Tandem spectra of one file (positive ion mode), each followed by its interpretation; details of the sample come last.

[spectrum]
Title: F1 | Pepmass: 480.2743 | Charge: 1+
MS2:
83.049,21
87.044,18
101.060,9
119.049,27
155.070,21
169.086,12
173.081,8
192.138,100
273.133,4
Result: Fragments with one fitting formula: 169.086 C9H13O3+, 155.070 C8H11O3+, 101.060 C5H9O2+, 87.044 C4H7O2+, 83.049 C5H7O+. Ranked ion formulas (unconfirmed): C29H38NO5+ (83% of fragment height). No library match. Retention time: 469 s.

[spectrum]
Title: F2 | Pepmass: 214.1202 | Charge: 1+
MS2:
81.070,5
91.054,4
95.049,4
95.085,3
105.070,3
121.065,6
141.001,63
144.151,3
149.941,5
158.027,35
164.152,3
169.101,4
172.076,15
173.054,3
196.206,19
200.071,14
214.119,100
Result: Best ion formula, uncertain: C12H17NNaO+. Another ion of the same compound would help confirm this. Retention time: 469 s.

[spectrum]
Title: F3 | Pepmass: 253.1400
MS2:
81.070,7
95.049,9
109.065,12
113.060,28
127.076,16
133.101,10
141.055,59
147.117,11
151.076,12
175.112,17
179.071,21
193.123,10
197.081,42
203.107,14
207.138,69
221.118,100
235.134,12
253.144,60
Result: Fragments with one fitting formula: 127.076 C7H11O2+, 113.060 C6H9O2+, 81.070 C6H9+. Formula: undetermined. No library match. Retention time: 473 s.

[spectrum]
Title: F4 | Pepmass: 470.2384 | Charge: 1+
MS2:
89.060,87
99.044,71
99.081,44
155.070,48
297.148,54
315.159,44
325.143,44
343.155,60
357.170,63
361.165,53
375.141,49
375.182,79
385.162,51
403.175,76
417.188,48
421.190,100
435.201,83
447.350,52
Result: Precursor loses H2O + NH3 to 435.201. Ion C23H36NO9+, likely [M+NH4]+ of C23H32O9; structure open. (p = 0.95). Retention time: 476 s.

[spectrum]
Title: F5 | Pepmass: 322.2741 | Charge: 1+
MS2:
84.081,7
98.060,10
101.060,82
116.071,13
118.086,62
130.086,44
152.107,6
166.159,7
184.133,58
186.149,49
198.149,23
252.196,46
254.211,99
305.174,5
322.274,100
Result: Precursor loses C5H8 to 254.211. Ion C20H36NO2+, likely [M+H]+ of C20H35NO2; structure open. (p = 0.89). Retention time: 480 s.

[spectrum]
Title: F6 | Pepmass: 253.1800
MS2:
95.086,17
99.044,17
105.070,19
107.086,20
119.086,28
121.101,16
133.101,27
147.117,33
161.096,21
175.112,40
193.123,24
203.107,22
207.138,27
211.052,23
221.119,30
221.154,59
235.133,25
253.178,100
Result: Precursor loses CH4O to 221.154, C2H6O to 207.138. Fragments with one fitting formula: 147.117 C11H15+, 133.101 C10H13+, 119.086 C9H11+, 107.086 C8H11+, 105.070 C8H9+. Ranked ion formulas (unconfirmed): C15H25O3+ (75% of fragment height). If right, neutral C15H24O3, [M+H]+. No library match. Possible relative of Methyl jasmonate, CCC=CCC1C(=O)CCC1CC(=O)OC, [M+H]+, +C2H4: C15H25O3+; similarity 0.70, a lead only. Retention time: 481 s.

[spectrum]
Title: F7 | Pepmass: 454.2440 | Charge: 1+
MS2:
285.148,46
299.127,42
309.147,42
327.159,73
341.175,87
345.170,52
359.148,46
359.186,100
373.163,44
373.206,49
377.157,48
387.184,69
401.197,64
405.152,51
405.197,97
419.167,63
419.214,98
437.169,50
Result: Ion C23H36NO8+, likely [M+NH4]+ of C23H32O8; structure open. Retention time: 481 s.

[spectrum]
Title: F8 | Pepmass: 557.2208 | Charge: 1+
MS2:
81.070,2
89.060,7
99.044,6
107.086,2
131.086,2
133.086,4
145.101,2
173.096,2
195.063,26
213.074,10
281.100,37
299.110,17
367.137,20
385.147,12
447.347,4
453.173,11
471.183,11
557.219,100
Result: Tentatively CC(O)CC(=O)OC(C)CC(=O)OC(C)CC(=O)OC(C)CC(=O)OC(C)CC(=O)OC(C)CC(=O)O (C24H38O13, [M+Na]+). (p = 0.52). Retention time: 485 s.
Structure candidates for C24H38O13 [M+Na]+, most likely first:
- CC(O)CC(=O)OC(C)CC(=O)OC(C)CC(=O)OC(C)CC(=O)OC(C)CC(=O)OC(C)CC(=O)O, p=52%
- something else, p=48%

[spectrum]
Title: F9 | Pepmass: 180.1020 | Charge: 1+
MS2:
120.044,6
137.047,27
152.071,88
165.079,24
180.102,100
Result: Precursor loses C2H4 to 152.071. Tentatively ethyl 4-(methylamino)benzoate, CCOC(=O)c1ccc(NC)cc1 (C10H13NO2, [M+H]+). (p = 0.54). Retention time: 486 s.
Structure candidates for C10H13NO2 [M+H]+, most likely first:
- ethyl 4-(methylamino)benzoate, CCOC(=O)c1ccc(NC)cc1, p=54%
- something else, p=46%

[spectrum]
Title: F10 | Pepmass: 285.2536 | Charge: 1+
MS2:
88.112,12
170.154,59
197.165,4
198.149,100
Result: Tentatively N,N'-dipentylhexanediamide, CCCCCNC(=O)CCCCC(=O)NCCCCC (C16H32N2O2, [M+H]+). Likely class: Fatty Acyls. (p = 0.59). Retention time: 487 s.
Structure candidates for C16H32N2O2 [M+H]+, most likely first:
- N,N'-dipentylhexanediamide, CCCCCNC(=O)CCCCC(=O)NCCCCC, p=59%
- N,N'-bis(3-methylbutyl)hexanediamide, CC(C)CCNC(=O)CCCCC(=O)NCCC(C)C, p=6%
- something else, p=35%

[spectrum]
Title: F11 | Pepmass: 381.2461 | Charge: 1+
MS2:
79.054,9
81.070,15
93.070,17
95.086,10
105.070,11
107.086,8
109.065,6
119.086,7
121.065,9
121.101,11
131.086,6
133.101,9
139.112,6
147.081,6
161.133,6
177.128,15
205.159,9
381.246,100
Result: Fragments with one fitting formula: 121.101 C9H13+, 105.070 C8H9+, 95.086 C7H11+, 93.070 C7H9+, 81.070 C6H9+. Ranked ion formulas (unconfirmed): C22H37O3S+ (100% of fragment height). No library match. Retention time: 489 s.

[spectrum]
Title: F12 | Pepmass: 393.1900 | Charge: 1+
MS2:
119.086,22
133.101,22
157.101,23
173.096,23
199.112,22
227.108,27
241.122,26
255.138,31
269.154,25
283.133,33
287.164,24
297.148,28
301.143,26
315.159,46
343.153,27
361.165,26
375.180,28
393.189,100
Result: Precursor loses H2O to 375.180, CH4O to 361.165. Ion C21H29O7+, likely [M+H]+ of C21H28O7; structure open. (p = 0.81). Retention time: 490 s.

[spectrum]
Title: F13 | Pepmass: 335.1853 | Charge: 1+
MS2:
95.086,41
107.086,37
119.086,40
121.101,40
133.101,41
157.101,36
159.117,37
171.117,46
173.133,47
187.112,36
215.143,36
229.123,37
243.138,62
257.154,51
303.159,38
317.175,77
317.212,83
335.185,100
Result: Precursor loses H2O to 317.175, CH4O to 303.159, C6H10O5 to 173.133. Composition C19H27O5+; not identified further. (p = 1.00). Retention time: 491 s.

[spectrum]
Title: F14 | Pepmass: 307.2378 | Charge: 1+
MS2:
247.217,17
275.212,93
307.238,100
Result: Precursor loses CH4O to 275.212, C2H4O2 to 247.217. Ranked ion formulas (unconfirmed): C18H31N2O2+ (70% of fragment height). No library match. Retention time: 491 s.

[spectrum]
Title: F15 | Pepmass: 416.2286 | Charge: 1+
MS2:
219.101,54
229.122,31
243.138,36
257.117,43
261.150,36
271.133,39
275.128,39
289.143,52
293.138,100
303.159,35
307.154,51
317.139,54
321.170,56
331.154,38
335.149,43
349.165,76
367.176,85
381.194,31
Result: Ion C20H34NO8+, likely [M+NH4]+ of C20H30O8; structure open. (p = 0.96). Retention time: 491 s.

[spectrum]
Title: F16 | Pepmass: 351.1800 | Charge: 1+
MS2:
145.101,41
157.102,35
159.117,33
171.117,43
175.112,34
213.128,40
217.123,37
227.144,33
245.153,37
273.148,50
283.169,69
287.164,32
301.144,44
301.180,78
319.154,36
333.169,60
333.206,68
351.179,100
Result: Precursor loses H2O to 333.169, CH4O to 319.154, CH2O2 + H2O to 287.164, C6H12O6 to 171.117. Ion C19H27O6+, likely [M+H]+ of C19H26O6; structure open. (p = 0.84). Retention time: 493 s.

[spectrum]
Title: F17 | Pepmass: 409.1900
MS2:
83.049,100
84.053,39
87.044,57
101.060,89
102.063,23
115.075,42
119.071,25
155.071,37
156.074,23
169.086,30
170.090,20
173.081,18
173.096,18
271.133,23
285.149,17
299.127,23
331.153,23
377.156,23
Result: Fragments with one fitting formula: 155.071 C8H11O3+, 115.075 C6H11O2+, 101.060 C5H9O2+, 87.044 C4H7O2+, 83.049 C5H7O+. Formula: undetermined. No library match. Retention time: 493 s.

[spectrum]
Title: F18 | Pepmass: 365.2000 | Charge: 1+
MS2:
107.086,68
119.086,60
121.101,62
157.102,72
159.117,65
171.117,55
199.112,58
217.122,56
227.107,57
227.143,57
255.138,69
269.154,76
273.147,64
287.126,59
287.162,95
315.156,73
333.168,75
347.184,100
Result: Likely calcium adduct ion: CaC16H36NO3Cl+. This scan alone may not settle the call. (p = 0.69). Retention time: 494 s.

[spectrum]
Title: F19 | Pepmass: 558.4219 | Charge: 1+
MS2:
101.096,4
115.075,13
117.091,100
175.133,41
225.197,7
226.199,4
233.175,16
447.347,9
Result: Tentatively PPG (9), CC(O)COC(C)COC(C)COC(C)COC(C)COC(C)COC(C)COC(C)COC(C)CO (C27H56O10, [M+NH4]+). Likely class: Organooxygen compounds. (p = 0.65). Retention time: 507 s.
Structure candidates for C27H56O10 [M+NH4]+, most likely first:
- PPG (9), CC(O)COC(C)COC(C)COC(C)COC(C)COC(C)COC(C)COC(C)COC(C)CO, p=65%
- something else, p=35%

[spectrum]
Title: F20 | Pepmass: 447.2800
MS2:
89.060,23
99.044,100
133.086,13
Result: Fragments with one fitting formula: 133.086 C6H13O3+, 99.044 C5H7O2+, 89.060 C4H9O2+. Formula: undetermined. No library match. Retention time: 509 s.

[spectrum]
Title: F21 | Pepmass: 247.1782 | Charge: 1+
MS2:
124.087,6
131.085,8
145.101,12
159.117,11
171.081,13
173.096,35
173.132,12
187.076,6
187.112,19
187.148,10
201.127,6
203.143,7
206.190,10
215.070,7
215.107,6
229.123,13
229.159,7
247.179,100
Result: Best ion formula, uncertain: C13H24N2NaO+. Another ion of the same compound would help confirm this. Retention time: 510 s.

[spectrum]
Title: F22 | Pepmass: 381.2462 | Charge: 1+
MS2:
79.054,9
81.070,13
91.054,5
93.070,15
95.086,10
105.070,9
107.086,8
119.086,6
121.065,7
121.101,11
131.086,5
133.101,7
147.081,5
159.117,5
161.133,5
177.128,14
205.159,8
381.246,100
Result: Best ion formula, uncertain: C22H37O3S+. Another ion of the same compound would help confirm this. (p = 0.67). Retention time: 511 s.

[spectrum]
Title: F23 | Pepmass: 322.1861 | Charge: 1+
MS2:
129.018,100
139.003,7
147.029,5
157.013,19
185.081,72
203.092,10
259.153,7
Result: Tentatively 1,3-Dibutyl citrate, CCCCOC(=O)CC(O)(CC(=O)OCCCC)C(=O)O or a related isomer (C14H24O7, [M+NH4]+). Likely class: Carboxylic acids and derivatives. (p = 0.51). Retention time: 514 s.
Structure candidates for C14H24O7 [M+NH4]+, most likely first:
- 1,3-Dibutyl citrate, CCCCOC(=O)CC(O)(CC(=O)OCCCC)C(=O)O, p=28%
- 5-butoxy-3-butoxycarbonyl-3-hydroxy-5-oxopentanoic acid, CCCCOC(=O)CC(O)(CC(=O)O)C(=O)OCCCC, p=9%
- something else, p=63%

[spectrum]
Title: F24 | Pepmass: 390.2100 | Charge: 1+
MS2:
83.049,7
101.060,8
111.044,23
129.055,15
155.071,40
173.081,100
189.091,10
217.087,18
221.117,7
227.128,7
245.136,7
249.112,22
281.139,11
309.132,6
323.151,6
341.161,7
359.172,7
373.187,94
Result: Fragments with one fitting formula: 173.081 C8H13O4+, 155.071 C8H11O3+, 129.055 C6H9O3+, 111.044 C6H7O2+, 101.060 C5H9O2+. Formula: undetermined. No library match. Retention time: 523 s.

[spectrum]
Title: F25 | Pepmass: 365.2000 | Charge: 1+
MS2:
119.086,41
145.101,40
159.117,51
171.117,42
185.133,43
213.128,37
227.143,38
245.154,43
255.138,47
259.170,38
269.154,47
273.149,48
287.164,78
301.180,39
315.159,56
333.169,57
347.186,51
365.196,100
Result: Likely calcium adduct ion: CaC16H36NO3Cl+. (p = 0.61). Retention time: 524 s.

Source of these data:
Source given for the study: environmental samples
Instrument: Q Exactive
Setting: coral reef, Moorea
Material: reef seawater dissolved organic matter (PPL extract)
Extract: solid-phase extraction (PPL)
Title: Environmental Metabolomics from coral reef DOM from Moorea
